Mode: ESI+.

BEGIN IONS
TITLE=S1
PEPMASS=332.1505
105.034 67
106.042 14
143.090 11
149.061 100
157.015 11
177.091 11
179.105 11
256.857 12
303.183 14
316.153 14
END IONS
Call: [M+NH4]+ of C18H18O5; probably Diethylene glycol dibenzoate, O=C(OCCOCCOC(=O)c1ccccc1)c1ccccc1 or a near isomer. Class: Benzene and substituted derivatives. (p = 0.87). Retention time: 5.4 min.
Candidates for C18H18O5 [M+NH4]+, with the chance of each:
- Diethylene glycol dibenzoate, O=C(OCCOCCOC(=O)c1ccccc1)c1ccccc1 46%
- something else 54%

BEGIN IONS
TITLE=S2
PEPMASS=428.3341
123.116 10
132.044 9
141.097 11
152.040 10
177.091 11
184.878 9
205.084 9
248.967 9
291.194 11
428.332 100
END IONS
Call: Ion formula probably C22H47NNaO5+. Another ion of the same compound would help confirm this. Retention time: 5.1 min.

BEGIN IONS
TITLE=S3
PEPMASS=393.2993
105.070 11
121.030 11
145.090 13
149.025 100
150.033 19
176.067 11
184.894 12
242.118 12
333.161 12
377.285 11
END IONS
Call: Ion formula probably C24H41O4+. Much of the strong signal is not assigned to this ion. Retention time: 9.0 min.

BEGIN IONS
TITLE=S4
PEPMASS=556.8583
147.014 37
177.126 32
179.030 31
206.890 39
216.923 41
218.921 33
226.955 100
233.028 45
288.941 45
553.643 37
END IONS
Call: Tentative formulas, best first: C10H13BrCl2KN2O13+ (58% of fragment height). If right, neutral C10H13BrCl2N2O13, [M+K]+. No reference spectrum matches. Retention time: 12.8 min.

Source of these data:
Organism: Porites
MS platform: maXis
Study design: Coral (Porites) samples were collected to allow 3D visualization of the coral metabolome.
Material: coral tissue
Dataset: 3D Coral Metabolomics
